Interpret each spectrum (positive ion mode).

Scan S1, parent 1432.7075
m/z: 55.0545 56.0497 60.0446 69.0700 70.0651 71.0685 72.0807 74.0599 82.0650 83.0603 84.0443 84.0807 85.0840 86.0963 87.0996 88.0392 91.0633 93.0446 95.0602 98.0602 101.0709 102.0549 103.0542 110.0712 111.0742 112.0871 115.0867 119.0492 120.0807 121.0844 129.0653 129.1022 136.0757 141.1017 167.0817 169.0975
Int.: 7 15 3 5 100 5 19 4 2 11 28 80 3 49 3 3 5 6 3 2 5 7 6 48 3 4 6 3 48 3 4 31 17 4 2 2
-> By mass alone: 136.0757 C8H10NO+, 129.1022 C6H13N2O+, 120.0807 C8H10N+, 115.0867 C5H11N2O+, 110.0712 C5H8N3+, 103.0542 C8H7+, 102.0549 C4H8NO2+, 101.0709 C4H9N2O+, 93.0446 C5H5N2+, 86.0963 C5H12N+, 84.0807 C5H10N+, 84.0443 C4H6NO+, 83.0603 C4H7N2+, 72.0807 C4H10N+, 70.0651 C4H8N+, 56.0497 C3H6N+, 55.0545 C4H7+. Possible markers: 136.0757 (tyrosine immonium), 120.0807 (phenylalanine immonium), 110.0712 (histidine immonium). Formula: undetermined. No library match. RT = 289 s

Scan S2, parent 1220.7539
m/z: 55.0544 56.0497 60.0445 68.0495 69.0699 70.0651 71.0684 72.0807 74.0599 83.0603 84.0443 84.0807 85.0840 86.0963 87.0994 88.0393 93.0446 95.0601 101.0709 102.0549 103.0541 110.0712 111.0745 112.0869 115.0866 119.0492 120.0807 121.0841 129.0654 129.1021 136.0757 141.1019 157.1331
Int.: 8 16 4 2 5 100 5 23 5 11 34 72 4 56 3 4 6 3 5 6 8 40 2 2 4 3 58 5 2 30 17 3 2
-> By mass alone: 136.0757 C8H10NO+, 129.1021 C6H13N2O+, 120.0807 C8H10N+, 110.0712 C5H8N3+, 103.0541 C8H7+, 102.0549 C4H8NO2+, 101.0709 C4H9N2O+, 93.0446 C5H5N2+, 86.0963 C5H12N+, 84.0807 C5H10N+, 84.0443 C4H6NO+, 83.0603 C4H7N2+, 74.0599 C3H8NO+, 72.0807 C4H10N+, 70.0651 C4H8N+, 56.0497 C3H6N+, 55.0544 C4H7+. Possible markers: 136.0757 (tyrosine immonium), 120.0807 (phenylalanine immonium), 110.0712 (histidine immonium). Formula: undetermined. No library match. RT = 289 s

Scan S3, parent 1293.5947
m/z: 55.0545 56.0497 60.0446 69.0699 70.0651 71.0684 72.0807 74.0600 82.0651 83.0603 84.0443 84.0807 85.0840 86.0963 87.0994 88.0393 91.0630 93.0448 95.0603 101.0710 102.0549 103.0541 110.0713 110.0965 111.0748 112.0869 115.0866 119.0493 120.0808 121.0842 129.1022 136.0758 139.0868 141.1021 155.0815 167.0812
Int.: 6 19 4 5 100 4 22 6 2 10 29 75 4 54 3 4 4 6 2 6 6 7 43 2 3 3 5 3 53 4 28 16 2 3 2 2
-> By mass alone: 136.0758 C8H10NO+, 129.1022 C6H13N2O+, 120.0808 C8H10N+, 115.0866 C5H11N2O+, 110.0713 C5H8N3+, 103.0541 C8H7+, 102.0549 C4H8NO2+, 101.0710 C4H9N2O+, 93.0448 C5H5N2+, 86.0963 C5H12N+, 84.0807 C5H10N+, 84.0443 C4H6NO+, 83.0603 C4H7N2+, 74.0600 C3H8NO+, 72.0807 C4H10N+, 70.0651 C4H8N+, 56.0497 C3H6N+, 55.0545 C4H7+. Possible markers: 136.0758 (tyrosine immonium), 120.0808 (phenylalanine immonium), 110.0713 (histidine immonium). Formula: undetermined. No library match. RT = 289 s

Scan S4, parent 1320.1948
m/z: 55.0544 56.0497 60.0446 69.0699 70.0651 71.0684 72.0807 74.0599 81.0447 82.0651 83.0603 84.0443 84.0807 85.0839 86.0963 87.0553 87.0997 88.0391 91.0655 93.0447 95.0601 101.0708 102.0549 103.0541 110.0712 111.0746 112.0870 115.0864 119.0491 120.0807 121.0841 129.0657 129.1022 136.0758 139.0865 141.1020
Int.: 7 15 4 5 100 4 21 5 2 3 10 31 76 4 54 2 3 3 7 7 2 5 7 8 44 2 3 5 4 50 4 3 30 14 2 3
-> By mass alone: 136.0758 C8H10NO+, 129.1022 C6H13N2O+, 120.0807 C8H10N+, 110.0712 C5H8N3+, 103.0541 C8H7+, 102.0549 C4H8NO2+, 101.0708 C4H9N2O+, 93.0447 C5H5N2+, 86.0963 C5H12N+, 84.0807 C5H10N+, 84.0443 C4H6NO+, 83.0603 C4H7N2+, 72.0807 C4H10N+, 70.0651 C4H8N+, 56.0497 C3H6N+, 55.0544 C4H7+. Possible markers: 120.0807 (phenylalanine immonium), 110.0712 (histidine immonium), 86.0963 (leucine or isoleucine immonium). Formula: undetermined. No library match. RT = 289 s

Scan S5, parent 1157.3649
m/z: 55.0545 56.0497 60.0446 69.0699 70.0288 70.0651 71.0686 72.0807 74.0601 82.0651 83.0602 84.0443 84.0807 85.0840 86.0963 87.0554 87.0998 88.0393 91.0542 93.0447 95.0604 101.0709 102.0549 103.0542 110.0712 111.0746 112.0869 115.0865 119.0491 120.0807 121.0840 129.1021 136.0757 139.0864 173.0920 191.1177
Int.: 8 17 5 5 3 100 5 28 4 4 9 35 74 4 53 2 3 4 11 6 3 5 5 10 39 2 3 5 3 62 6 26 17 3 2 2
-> By mass alone: 136.0757 C8H10NO+, 129.1021 C6H13N2O+, 120.0807 C8H10N+, 110.0712 C5H8N3+, 103.0542 C8H7+, 102.0549 C4H8NO2+, 93.0447 C5H5N2+, 91.0542 C7H7+, 86.0963 C5H12N+, 84.0807 C5H10N+, 84.0443 C4H6NO+, 83.0602 C4H7N2+, 72.0807 C4H10N+, 70.0651 C4H8N+, 69.0699 C5H9+, 56.0497 C3H6N+, 55.0545 C4H7+. Possible markers: 136.0757 (tyrosine immonium), 120.0807 (phenylalanine immonium), 110.0712 (histidine immonium). Formula: undetermined. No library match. RT = 290 s

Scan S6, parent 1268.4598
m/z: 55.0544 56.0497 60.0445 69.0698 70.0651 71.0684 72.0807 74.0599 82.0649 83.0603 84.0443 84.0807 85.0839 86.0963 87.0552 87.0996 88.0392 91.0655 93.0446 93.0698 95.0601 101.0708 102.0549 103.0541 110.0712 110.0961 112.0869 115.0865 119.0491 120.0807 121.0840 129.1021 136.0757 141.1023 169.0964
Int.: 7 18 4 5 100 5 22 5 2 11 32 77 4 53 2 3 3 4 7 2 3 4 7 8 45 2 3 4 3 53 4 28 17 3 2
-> By mass alone: 136.0757 C8H10NO+, 129.1021 C6H13N2O+, 120.0807 C8H10N+, 110.0712 C5H8N3+, 103.0541 C8H7+, 102.0549 C4H8NO2+, 93.0446 C5H5N2+, 86.0963 C5H12N+, 84.0807 C5H10N+, 84.0443 C4H6NO+, 83.0603 C4H7N2+, 72.0807 C4H10N+, 70.0651 C4H8N+, 56.0497 C3H6N+, 55.0544 C4H7+. Possible markers: 136.0757 (tyrosine immonium), 120.0807 (phenylalanine immonium), 110.0712 (histidine immonium). Formula: undetermined. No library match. RT = 290 s

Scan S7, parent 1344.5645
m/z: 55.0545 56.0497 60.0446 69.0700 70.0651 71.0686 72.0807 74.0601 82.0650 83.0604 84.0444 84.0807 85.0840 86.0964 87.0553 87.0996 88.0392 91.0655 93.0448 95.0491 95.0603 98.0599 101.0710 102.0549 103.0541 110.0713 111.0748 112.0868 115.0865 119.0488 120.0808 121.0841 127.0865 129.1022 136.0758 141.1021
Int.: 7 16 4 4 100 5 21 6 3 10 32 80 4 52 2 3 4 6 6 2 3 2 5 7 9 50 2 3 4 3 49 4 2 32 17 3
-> By mass alone: 136.0758 C8H10NO+, 129.1022 C6H13N2O+, 120.0808 C8H10N+, 110.0713 C5H8N3+, 103.0541 C8H7+, 102.0549 C4H8NO2+, 101.0710 C4H9N2O+, 93.0448 C5H5N2+, 86.0964 C5H12N+, 84.0807 C5H10N+, 84.0444 C4H6NO+, 83.0604 C4H7N2+, 74.0601 C3H8NO+, 72.0807 C4H10N+, 70.0651 C4H8N+, 56.0497 C3H6N+, 55.0545 C4H7+. Possible markers: 136.0758 (tyrosine immonium), 120.0808 (phenylalanine immonium), 110.0713 (histidine immonium). Formula: undetermined. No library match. RT = 290 s

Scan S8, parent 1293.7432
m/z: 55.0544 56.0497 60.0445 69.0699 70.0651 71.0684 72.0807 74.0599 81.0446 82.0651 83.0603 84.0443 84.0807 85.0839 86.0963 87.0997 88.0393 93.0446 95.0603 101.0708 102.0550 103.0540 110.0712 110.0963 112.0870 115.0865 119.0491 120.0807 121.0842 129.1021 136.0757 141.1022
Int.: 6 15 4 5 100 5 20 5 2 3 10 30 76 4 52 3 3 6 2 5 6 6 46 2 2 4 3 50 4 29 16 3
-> By mass alone: 136.0757 C8H10NO+, 129.1021 C6H13N2O+, 120.0807 C8H10N+, 110.0712 C5H8N3+, 103.0540 C8H7+, 102.0550 C4H8NO2+, 101.0708 C4H9N2O+, 93.0446 C5H5N2+, 86.0963 C5H12N+, 84.0807 C5H10N+, 84.0443 C4H6NO+, 83.0603 C4H7N2+, 72.0807 C4H10N+, 70.0651 C4H8N+, 56.0497 C3H6N+, 55.0544 C4H7+. Possible markers: 136.0757 (tyrosine immonium), 120.0807 (phenylalanine immonium), 110.0712 (histidine immonium). Formula: undetermined. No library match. RT = 290 s

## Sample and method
Organism: Mus musculus
MS platform: Q Exactive
Sample metadata: extract: 70% methanol; material: blood serum; genotype: Baat knockout
Dataset: BAAT knockout mouse metabolome
Repository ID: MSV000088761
